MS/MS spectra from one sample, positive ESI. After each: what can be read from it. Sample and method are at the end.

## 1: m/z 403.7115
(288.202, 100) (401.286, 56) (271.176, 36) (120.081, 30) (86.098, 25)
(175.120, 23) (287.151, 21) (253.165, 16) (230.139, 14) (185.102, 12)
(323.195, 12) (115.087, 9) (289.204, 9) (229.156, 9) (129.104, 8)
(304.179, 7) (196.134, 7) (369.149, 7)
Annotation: Fragments with one fitting formula: 120.081 C8H10N+, 115.087 C5H11N2O+. Possible markers: 120.081 (phenylalanine immonium). No confident formula. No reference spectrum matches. RT 3.2 min.

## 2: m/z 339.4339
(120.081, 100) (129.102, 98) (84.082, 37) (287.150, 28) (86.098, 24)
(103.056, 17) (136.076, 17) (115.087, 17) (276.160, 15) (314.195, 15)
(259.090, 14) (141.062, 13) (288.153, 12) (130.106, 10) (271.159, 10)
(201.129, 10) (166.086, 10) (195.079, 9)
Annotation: Fragments with one fitting formula: 120.081 C8H10N+, 115.087 C5H11N2O+, 84.082 C5H10N+. Possible markers: 120.081 (phenylalanine immonium), 84.082 (lysine or pipecolate immonium). No confident formula. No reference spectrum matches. RT 3.2 min.

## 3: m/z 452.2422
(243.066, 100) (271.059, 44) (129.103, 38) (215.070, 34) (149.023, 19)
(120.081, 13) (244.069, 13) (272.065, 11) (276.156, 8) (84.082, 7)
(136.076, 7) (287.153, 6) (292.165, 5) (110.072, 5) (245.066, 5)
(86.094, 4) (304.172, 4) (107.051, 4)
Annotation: Fragments with one fitting formula: 129.103 C6H13N2O+, 120.081 C8H10N+, 84.082 C5H10N+. No confident formula. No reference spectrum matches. RT 3.2 min.

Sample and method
Source given for the study: food metagenome
Mass spectrometer: maXis
Material: food
Method: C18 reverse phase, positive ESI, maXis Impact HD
Extract: ethanol-water
Title: GFOP - Food - Plate1-26;28
Tags: Food, Global FoodOmics, GFOP, Beverage
